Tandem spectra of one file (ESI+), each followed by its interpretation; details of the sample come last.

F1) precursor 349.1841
171.042: 6% | 185.078: 24% <C7H14NaO4+> | 186.079: 9% | 187.085: 4%
205.045: 4% | 226.051: 4% | 237.047: 4% | 240.137: 4%
334.253: 4% | 349.185: 100% <precursor>
Interpretation: [M+Na]+ of C14H30O8; best candidate, uncertain: heptaethylene glycol, OCCOCCOCCOCCOCCOCCOCCO. Another ion of the same compound would help confirm this. tR 2.2 min.

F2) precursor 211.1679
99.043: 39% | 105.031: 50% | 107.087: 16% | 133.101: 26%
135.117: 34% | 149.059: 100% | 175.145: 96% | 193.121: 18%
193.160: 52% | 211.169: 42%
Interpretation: Composition C13H23O2+; not identified further. This scan alone may not settle the call. tR 3.9 min.

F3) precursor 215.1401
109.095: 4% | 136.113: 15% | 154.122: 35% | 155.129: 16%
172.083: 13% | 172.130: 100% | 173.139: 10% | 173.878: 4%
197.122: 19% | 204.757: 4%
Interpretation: Composition C10H19N2O3+; not identified further. This scan alone may not settle the call. Much of the strong signal is not assigned to this ion. tR 2.6 min.

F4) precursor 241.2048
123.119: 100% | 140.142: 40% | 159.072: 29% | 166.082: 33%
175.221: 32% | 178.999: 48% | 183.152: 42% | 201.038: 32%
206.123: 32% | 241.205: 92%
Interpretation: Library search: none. No confident formula. tR 3.6 min.

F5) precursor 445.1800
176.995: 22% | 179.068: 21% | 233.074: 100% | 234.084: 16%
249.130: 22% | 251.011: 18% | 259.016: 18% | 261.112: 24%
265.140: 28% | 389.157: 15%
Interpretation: Ion formula probably C22H30NaO8+. Another ion of the same compound would help confirm this. tR 3.1 min.

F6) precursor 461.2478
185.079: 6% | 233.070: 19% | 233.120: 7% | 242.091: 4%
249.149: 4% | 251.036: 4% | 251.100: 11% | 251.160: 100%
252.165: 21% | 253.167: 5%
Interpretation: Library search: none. Candidate ion formulas, none certain: C21H37N2O9+, score 0.08. tR 3.4 min.

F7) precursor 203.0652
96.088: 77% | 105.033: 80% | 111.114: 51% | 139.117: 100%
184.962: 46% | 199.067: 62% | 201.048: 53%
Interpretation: Composition C10H12NaO3+; not identified further. Another ion of the same compound would help confirm this. tR 3.5 min.

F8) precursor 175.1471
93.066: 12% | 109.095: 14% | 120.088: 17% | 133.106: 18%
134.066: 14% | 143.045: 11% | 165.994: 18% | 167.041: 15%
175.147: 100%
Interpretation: Ion formula probably C13H19+. Another ion of the same compound would help confirm this. Much of the strong signal is not assigned to this ion. tR 3.9 min.

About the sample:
Organism: Homo sapiens
MS platform: maXis
Sample: treatment: decomposition of donor body outdoors; material: skin swab; clinical group: deceased; method: reverse phase C18, positive ESI, maXis II; extract: 80% methanol
Study: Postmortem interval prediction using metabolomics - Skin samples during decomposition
